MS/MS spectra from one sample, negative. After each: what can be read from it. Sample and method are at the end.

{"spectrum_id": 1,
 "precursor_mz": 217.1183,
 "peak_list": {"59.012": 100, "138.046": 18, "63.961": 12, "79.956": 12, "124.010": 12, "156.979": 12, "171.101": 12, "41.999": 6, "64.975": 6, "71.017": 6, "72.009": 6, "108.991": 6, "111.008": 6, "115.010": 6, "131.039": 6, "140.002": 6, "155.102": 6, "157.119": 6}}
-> Tentative composition C9H17N2O4-. The spectrum may be mixed. Eluted at 324 s.

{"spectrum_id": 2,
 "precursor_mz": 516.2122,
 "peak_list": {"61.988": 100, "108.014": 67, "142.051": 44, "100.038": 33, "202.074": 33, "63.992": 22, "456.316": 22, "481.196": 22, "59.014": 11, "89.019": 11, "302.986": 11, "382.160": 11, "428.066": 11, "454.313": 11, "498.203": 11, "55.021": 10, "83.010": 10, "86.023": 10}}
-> Small ions: 59.014 C2H3O2-. Ranked ion formulas (unconfirmed): C27H32F2N3O3S- 0.41. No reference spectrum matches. Eluted at 324 s.

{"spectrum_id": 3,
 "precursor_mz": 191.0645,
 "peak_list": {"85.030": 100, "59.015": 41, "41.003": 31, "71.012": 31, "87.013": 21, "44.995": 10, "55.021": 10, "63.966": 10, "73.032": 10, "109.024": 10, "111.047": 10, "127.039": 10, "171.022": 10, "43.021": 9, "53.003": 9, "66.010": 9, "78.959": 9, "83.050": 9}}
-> Formula: undetermined. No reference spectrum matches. Eluted at 324 s.

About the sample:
Species: Haliotis discus hannai
Acquired on: ABI Sciex 5600 TripleTOF
Study design: Juvenile Pacific abalone were acclimated at 10 °C or 30 °C for 62 days, then exposed to acute 31 °C heat stress. Hepatopancreas metabolomes were compared before and after heat exposure to study metabolic adaptation to heat.
Sample: material: hepatopancreas; treatment: 31 °C acute heat for 3 hours; method: negative ion mode, HILIC; acclimation: 30 °C for 62 days; chromatography: HILIC; Acquity UPLC BEH Amide (100 x 2.1mm, 1.7µm)
Dataset: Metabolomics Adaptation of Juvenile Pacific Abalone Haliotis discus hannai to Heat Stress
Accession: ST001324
